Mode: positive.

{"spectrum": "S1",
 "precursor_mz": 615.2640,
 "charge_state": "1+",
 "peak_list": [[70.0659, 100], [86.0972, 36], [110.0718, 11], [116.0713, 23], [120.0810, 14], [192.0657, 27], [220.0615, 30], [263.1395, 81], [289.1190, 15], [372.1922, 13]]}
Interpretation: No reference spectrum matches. No confident formula. Small ions: 120.0810 C8H10N+, 116.0713 C5H10NO2+, 110.0718 C5H8N3+, 86.0972 C5H12N+, 70.0659 C4H8N+. Observed at 8.2 min.

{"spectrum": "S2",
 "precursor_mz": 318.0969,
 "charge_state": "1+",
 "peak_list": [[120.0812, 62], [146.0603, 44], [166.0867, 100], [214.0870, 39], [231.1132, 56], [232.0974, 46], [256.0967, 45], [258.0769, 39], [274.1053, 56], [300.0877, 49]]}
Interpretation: C16H16NO6+; most likely C16H15NO6 as [M+H]+. No structure assigned. (p = 0.86). Observed at 8.2 min.
Annotated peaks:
300.0877 = C16H14NO5+ loss of H2O
258.0769 = C14H12NO4+ loss of C2H4O2
232.0974 = C13H14NO3+ loss of C3H2O3
214.0870 = C13H12NO2+ loss of C3H4O4
166.0867 = C9H12NO2+ loss of C7H4O4
146.0603 = C9H8NO+ loss of C7H8O5
120.0812 = C8H10N+ loss of C8H6O6

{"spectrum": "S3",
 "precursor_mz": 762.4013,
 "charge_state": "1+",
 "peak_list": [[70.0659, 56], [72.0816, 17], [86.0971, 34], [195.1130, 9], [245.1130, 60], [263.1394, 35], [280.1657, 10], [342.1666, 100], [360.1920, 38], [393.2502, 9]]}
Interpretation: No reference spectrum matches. No confident formula. Small ions: 86.0971 C5H12N+, 72.0816 C4H10N+, 70.0659 C4H8N+. Observed at 8.2 min.

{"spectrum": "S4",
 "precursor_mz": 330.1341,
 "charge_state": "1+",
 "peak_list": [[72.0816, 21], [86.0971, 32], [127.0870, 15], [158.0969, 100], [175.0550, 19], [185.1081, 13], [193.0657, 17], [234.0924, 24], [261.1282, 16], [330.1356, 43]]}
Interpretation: Best ion formula, uncertain: C18H20NO5+. A better scan would help confirm this. (p = 0.52). Observed at 8.2 min.
Annotated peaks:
330.1356 = precursor
234.0924 = C16H12NO+ loss of C2H8O4
193.0657 = C14H9O+ loss of C4H11NO4
158.0969 = C11H12N+ loss of C7H8O5
86.0971 = C5H12N+
72.0816 = C4H10N+

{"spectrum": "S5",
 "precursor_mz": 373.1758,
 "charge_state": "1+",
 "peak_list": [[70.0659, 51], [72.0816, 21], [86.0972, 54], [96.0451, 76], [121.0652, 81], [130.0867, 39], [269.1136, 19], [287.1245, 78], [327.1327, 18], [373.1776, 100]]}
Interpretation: Best ion formula, uncertain: C20H25N2O5+. (p = 0.82). Observed at 8.2 min.
Annotated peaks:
373.1776 = precursor
269.1136 = C12H17N2O5+ loss of C8H8
130.0867 = C6H12NO2+
121.0652 = C8H9O+
96.0451 = C5H6NO+
86.0972 = C5H12N+
72.0816 = C4H10N+
70.0659 = C4H8N+

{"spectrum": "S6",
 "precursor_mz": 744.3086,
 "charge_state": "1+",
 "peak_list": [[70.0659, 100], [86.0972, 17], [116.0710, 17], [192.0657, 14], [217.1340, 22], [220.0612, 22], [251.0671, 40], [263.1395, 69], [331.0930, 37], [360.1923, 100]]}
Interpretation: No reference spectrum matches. No confident formula. Small ions: 116.0710 C5H10NO2+, 86.0972 C5H12N+, 70.0659 C4H8N+. Observed at 8.2 min.

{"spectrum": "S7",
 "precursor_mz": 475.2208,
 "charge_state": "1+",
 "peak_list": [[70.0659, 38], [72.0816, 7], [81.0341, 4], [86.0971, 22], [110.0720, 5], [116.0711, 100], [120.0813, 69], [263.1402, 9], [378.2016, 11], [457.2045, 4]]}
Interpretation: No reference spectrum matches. Tentative formulas, best first: C21H36N2O8P+ (score 0.12, explains 88%). Small ions: 120.0813 C8H10N+, 116.0711 C5H10NO2+, 110.0720 C5H8N3+, 86.0971 C5H12N+, 72.0816 C4H10N+, 70.0659 C4H8N+. Observed at 8.2 min.

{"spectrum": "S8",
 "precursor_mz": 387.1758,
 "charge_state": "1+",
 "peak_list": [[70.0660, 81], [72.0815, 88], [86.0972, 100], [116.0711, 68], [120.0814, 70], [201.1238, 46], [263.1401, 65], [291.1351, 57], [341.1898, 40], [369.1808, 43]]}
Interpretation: Best ion formula, uncertain: C17H27N2O8+. This ion alone may not settle the call. (p = 0.52). Observed at 8.2 min.
Annotated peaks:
291.1351 = C15H19N2O4+ loss of C2H8O4
263.1401 = C14H19N2O3+ loss of C3H8O5
201.1238 = C9H17N2O3+ loss of C8H10O5
120.0814 = C8H10N+
116.0711 = C5H10NO2+
86.0972 = C5H12N+
72.0815 = C4H10N+
70.0660 = C4H8N+

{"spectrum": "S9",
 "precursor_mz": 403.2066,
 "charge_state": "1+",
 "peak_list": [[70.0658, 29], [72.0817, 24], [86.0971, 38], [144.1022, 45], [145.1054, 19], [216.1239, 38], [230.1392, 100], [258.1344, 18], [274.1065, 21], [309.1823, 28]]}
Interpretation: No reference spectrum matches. Tentative formulas, best first: C18H31N2O8+ (score 0.14, explains 71%). Small ions: 144.1022 C7H14NO2+, 86.0971 C5H12N+, 70.0658 C4H8N+. Observed at 8.2 min.

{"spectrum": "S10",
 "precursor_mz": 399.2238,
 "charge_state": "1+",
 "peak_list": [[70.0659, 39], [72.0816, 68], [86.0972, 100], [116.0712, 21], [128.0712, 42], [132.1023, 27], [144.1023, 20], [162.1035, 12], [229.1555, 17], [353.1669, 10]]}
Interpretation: C18H31N4O6+; most likely C18H30N4O6 as [M+H]+. No structure assigned. (p = 0.84). Observed at 8.2 min.
Annotated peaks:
229.1555 = C11H21N2O3+ loss of C7H10N2O3
162.1035 = C9H12N3+
144.1023 = C7H14NO2+
132.1023 = C6H14NO2+
128.0712 = C6H10NO2+
116.0712 = C5H10NO2+
86.0972 = C5H12N+
72.0816 = C4H10N+
70.0659 = C4H8N+

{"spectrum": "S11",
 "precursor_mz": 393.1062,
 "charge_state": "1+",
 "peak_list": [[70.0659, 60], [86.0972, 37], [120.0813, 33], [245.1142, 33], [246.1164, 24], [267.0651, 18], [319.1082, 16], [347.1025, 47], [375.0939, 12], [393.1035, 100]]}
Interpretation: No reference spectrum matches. Tentative formulas, best first: C13H21N4O8S+ (score 0.09, explains 88%). Mass differences fit CH2O2 to 347.1025, C2H2O3 to 319.1082. Small ions: 120.0813 C8H10N+, 86.0972 C5H12N+, 70.0659 C4H8N+. Observed at 8.2 min.

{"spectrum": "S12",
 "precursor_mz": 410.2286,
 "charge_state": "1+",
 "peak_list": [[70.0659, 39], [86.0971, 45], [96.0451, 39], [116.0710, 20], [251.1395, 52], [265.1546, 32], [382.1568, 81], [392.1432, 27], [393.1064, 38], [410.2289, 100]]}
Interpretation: C20H32N3O6+; most likely C20H31N3O6 as [M+H]+. No structure assigned. A better scan would help confirm this. (p = 0.78). Observed at 8.2 min.
Annotated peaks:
410.2289 = precursor
251.1395 = C13H19N2O3+ loss of C7H13NO3
116.0710 = C5H10NO2+
96.0451 = C5H6NO+
86.0971 = C5H12N+
70.0659 = C4H8N+

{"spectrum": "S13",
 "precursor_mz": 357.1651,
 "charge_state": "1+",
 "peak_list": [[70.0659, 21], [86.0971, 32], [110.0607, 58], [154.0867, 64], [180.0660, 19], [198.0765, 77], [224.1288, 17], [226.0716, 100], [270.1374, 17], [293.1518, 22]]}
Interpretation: Best ion formula, uncertain: C16H25N2O7+. (p = 0.71). Observed at 8.2 min.
Annotated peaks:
293.1518 = C15H21N2O4+ loss of CH2O2 + H2O
226.0716 = C10H12NO5+ loss of C6H13NO2
224.1288 = C12H18NO3+ loss of C4H7NO4
198.0765 = C9H12NO4+ loss of C7H13NO3
180.0660 = C9H10NO3+ loss of C7H15NO4
154.0867 = C8H12NO2+
110.0607 = C6H8NO+
86.0971 = C5H12N+
70.0659 = C4H8N+

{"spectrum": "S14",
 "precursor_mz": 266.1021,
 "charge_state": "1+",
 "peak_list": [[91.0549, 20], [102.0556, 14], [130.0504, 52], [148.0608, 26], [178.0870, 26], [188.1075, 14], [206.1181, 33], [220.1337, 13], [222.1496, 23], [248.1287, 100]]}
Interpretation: The ion is C13H16NO5+. Class: Carboxylic acids and derivatives. (p = 1.00). Observed at 8.2 min.
Annotated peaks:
188.1075 = C12H14NO+ loss of CH2O4
178.0870 = C10H12NO2+ loss of C3H4O3
148.0608 = C5H10NO4+ loss of C8H6O
130.0504 = C5H8NO3+ loss of C8H8O2
102.0556 = C4H8NO2+ loss of C9H8O3
91.0549 = C7H7+ loss of C6H9NO5

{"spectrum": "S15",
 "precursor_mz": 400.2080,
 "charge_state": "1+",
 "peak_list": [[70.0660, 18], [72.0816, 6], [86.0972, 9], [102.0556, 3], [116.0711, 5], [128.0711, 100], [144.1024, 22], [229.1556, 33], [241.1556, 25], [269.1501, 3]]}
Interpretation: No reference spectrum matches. Tentative formulas, best first: C18H30N3O7+ (score 0.41, explains 95%). Small ions: 144.1024 C7H14NO2+, 128.0711 C6H10NO2+, 116.0711 C5H10NO2+, 86.0972 C5H12N+, 72.0816 C4H10N+, 70.0660 C4H8N+. Observed at 8.2 min.

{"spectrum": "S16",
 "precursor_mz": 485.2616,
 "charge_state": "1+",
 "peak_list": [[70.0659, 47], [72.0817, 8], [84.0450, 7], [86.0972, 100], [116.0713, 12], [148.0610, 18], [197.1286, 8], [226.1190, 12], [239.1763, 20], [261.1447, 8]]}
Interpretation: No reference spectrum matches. No confident formula. Small ions: 148.0610 C5H10NO4+, 116.0713 C5H10NO2+, 86.0972 C5H12N+, 84.0450 C4H6NO+, 70.0659 C4H8N+. Observed at 8.2 min.

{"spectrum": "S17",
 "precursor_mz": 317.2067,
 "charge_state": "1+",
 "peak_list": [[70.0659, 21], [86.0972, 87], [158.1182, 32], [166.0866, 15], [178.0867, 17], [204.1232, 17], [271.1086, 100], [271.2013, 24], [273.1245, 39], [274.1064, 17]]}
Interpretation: Best ion formula, uncertain: C15H29N2O5+. Observed at 8.2 min.

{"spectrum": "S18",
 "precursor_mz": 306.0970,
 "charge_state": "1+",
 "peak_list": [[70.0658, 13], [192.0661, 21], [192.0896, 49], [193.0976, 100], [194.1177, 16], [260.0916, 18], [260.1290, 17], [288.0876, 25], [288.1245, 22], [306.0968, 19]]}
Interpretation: Best ion formula, uncertain: C15H16NO6+. Observed at 8.2 min.

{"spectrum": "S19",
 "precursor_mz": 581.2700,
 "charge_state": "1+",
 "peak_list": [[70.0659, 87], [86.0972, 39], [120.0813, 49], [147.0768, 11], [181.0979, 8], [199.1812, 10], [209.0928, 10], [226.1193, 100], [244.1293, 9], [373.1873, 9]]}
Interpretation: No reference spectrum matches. No confident formula. Small ions: 147.0768 C5H11N2O3+, 120.0813 C8H10N+, 86.0972 C5H12N+, 70.0659 C4H8N+. Observed at 8.2 min.

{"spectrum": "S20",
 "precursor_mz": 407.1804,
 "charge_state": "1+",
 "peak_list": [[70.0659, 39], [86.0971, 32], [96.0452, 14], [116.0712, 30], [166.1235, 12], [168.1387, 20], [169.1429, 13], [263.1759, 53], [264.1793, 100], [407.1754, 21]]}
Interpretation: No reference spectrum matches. No confident formula. Small ions: 168.1387 C10H18NO+, 166.1235 C10H16NO+, 116.0712 C5H10NO2+, 96.0452 C5H6NO+, 86.0971 C5H12N+, 70.0659 C4H8N+. Observed at 8.2 min.

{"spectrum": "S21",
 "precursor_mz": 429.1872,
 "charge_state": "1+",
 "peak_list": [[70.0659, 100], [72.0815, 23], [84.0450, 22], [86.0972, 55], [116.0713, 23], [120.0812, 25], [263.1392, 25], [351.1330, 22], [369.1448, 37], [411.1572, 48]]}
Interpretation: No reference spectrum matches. No confident formula. Small ions: 120.0812 C8H10N+, 116.0713 C5H10NO2+, 86.0972 C5H12N+, 84.0450 C4H6NO+, 72.0815 C4H10N+, 70.0659 C4H8N+. Observed at 8.2 min.

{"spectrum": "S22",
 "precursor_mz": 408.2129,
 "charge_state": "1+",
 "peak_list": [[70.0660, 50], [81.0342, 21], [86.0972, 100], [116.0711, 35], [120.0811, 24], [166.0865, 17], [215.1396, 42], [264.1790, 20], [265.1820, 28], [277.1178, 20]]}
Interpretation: Best ion formula, uncertain: C20H30N3O6+. (p = 0.57). Observed at 8.2 min.
Candidates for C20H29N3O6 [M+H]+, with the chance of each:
18% Ile-Glu-Phe, CCC(C)C(N)C(=O)NC(CCC(=O)O)C(=O)NC(Cc1ccccc1)C(=O)O
9% Glu-Ile-Phe, CCC(C)C(NC(=O)C(N)CCC(=O)O)C(=O)NC(Cc1ccccc1)C(=O)O
7% Leu-Glu-Phe, CC(C)CC(N)C(=O)NC(CCC(=O)O)C(=O)NC(Cc1ccccc1)C(=O)O
4% Glu-Leu-Phe, CC(C)CC(NC(=O)C(N)CCC(=O)O)C(=O)NC(Cc1ccccc1)C(=O)O
62% none of these
Annotated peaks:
265.1820 = C16H25O3+ loss of C4H5N3O3
215.1396 = C10H19N2O3+ loss of C10H11NO3
166.0865 = C9H12NO2+
120.0811 = C8H10N+
116.0711 = C5H10NO2+
86.0972 = C5H12N+
81.0342 = C5H5O+
70.0660 = C4H8N+

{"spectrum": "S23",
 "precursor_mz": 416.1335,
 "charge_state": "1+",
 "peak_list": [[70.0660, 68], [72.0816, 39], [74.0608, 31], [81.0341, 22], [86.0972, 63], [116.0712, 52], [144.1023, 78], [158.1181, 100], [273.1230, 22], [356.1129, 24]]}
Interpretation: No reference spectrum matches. No confident formula. Small ions: 158.1181 C8H16NO2+, 144.1023 C7H14NO2+, 116.0712 C5H10NO2+, 86.0972 C5H12N+, 81.0341 C5H5O+, 74.0608 C3H8NO+, 72.0816 C4H10N+, 70.0660 C4H8N+. Observed at 8.2 min.

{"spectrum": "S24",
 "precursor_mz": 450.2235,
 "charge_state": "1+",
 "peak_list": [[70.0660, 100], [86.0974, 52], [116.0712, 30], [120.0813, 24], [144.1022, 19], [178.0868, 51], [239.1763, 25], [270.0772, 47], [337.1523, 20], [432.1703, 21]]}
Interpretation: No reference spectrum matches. No confident formula. Small ions: 144.1022 C7H14NO2+, 120.0813 C8H10N+, 116.0712 C5H10NO2+, 70.0660 C4H8N+. Observed at 8.2 min.

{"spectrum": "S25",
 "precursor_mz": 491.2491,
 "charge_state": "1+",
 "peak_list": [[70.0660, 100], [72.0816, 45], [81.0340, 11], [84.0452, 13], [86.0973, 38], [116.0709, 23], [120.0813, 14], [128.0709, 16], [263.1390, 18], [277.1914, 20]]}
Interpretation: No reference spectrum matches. No confident formula. Small ions: 128.0709 C6H10NO2+, 120.0813 C8H10N+, 116.0709 C5H10NO2+, 86.0973 C5H12N+, 84.0452 C4H6NO+, 81.0340 C5H5O+, 72.0816 C4H10N+. Observed at 8.2 min.

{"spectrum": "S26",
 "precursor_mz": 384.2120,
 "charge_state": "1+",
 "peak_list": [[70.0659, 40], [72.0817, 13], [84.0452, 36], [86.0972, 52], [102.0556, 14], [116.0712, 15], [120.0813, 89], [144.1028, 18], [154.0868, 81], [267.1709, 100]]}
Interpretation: Best ion formula, uncertain: C18H30N3O6+. (p = 0.52). Observed at 8.2 min.
Annotated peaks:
267.1709 = C14H23N2O3+ loss of C4H7NO3
154.0868 = C8H12NO2+
144.1028 = C7H14NO2+
120.0813 = C8H10N+
116.0712 = C5H10NO2+
102.0556 = C4H8NO2+
86.0972 = C5H12N+
84.0452 = C4H6NO+
72.0817 = C4H10N+
70.0659 = C4H8N+

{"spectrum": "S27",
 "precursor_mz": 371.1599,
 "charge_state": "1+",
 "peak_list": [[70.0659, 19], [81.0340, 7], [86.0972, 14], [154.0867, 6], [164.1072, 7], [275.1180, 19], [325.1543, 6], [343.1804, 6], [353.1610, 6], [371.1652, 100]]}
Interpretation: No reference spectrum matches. No confident formula. Small ions: 164.1072 C10H14NO+, 154.0867 C8H12NO2+, 86.0972 C5H12N+, 81.0340 C5H5O+, 70.0659 C4H8N+. Observed at 8.2 min.

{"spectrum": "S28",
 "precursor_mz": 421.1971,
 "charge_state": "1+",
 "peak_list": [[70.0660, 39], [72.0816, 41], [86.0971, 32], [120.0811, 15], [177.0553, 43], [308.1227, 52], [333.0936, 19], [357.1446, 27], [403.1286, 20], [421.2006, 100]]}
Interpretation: Best ion formula, uncertain: C21H29N2O7+. This ion alone may not settle the call. (p = 0.50). Observed at 8.2 min.
Annotated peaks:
421.2006 = precursor
177.0553 = C10H9O3+
120.0811 = C8H10N+
86.0971 = C5H12N+
72.0816 = C4H10N+
70.0660 = C4H8N+

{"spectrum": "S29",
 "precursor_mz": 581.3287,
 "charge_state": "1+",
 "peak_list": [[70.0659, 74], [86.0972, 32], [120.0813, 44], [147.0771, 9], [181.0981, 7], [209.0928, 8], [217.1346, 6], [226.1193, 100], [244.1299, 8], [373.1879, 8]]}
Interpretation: Best ion formula, uncertain: C27H45N6O8+. The call may need more than this one scan. (p = 0.56). Observed at 8.2 min.
Annotated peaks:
244.1299 = C10H18N3O4+
226.1193 = C10H16N3O3+
217.1346 = C13H17N2O+
209.0928 = C10H13N2O3+
181.0981 = C9H13N2O2+
147.0771 = C5H11N2O3+
120.0813 = C8H10N+
86.0972 = C5H12N+
70.0659 = C4H8N+

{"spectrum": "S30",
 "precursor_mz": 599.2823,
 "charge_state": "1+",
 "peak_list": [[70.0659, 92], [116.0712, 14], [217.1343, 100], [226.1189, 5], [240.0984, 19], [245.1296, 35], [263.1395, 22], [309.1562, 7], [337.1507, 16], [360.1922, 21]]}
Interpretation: Best ion formula, uncertain: C29H39N6O8+. (p = 0.56). Observed at 8.2 min.
Annotated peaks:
263.1395 = C14H19N2O3+
245.1296 = C14H17N2O2+
240.0984 = C10H14N3O4+
226.1189 = C10H16N3O3+
217.1343 = C13H17N2O+
116.0712 = C5H10NO2+
70.0659 = C4H8N+

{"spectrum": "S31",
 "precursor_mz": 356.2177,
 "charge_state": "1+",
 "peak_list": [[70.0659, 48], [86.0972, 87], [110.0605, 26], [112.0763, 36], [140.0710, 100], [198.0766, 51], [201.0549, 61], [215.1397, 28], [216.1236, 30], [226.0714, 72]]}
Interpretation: C17H30N3O5+; most likely C17H29N3O5 as [M+H]+. No structure assigned. (p = 0.82). Observed at 8.3 min.
Annotated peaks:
226.0714 = C10H12NO5+ loss of C7H18N2
216.1236 = C10H18NO4+ loss of C7H12N2O
215.1397 = C10H19N2O3+ loss of C7H11NO2
198.0766 = C9H12NO4+ loss of C8H18N2O
140.0710 = C7H10NO2+
112.0763 = C6H10NO+
110.0605 = C6H8NO+
86.0972 = C5H12N+
70.0659 = C4H8N+

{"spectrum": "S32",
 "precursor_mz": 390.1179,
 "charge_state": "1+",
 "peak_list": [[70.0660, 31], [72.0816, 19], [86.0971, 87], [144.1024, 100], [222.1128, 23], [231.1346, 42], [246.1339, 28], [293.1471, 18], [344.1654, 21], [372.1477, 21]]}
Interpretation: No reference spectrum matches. No confident formula. Small ions: 144.1024 C7H14NO2+, 86.0971 C5H12N+, 72.0816 C4H10N+, 70.0660 C4H8N+. Observed at 8.3 min.

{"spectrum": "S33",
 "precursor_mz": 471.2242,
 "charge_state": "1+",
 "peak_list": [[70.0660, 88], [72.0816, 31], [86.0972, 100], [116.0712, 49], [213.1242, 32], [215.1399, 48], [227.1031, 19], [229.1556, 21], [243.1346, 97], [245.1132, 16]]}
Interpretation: Best ion formula, uncertain: C24H31N4O6+. (p = 0.62). Observed at 8.3 min.
Candidates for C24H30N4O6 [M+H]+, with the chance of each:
13% O=C1CCC(C(=O)NC(Cc2ccccc2)C(=O)N2CCCC2C(=O)N2CCCC2C(=O)O)N1 (in silico)
87% none of these
Annotated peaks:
243.1346 = C11H19N2O4+
229.1556 = C11H21N2O3+
227.1031 = C10H15N2O4+
215.1399 = C10H19N2O3+
213.1242 = C10H17N2O3+
116.0712 = C5H10NO2+
86.0972 = C5H12N+
72.0816 = C4H10N+
70.0660 = C4H8N+

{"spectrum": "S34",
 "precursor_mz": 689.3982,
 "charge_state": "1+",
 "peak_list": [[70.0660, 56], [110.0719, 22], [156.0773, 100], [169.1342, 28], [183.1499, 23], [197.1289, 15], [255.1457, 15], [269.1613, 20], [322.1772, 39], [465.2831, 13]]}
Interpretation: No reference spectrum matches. No confident formula. Small ions: 169.1342 C9H17N2O+, 156.0773 C6H10N3O2+, 110.0719 C5H8N3+, 70.0660 C4H8N+. Observed at 8.3 min.

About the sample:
Source given for the study: cereal vinegar sediment (food)
Mass spectrometer: Q Exactive HF-X
Run details: method: positive mode, HSS T3, Q Exactive HF-X; material: cereal vinegar sediment; extract: 80% methanol
Dataset: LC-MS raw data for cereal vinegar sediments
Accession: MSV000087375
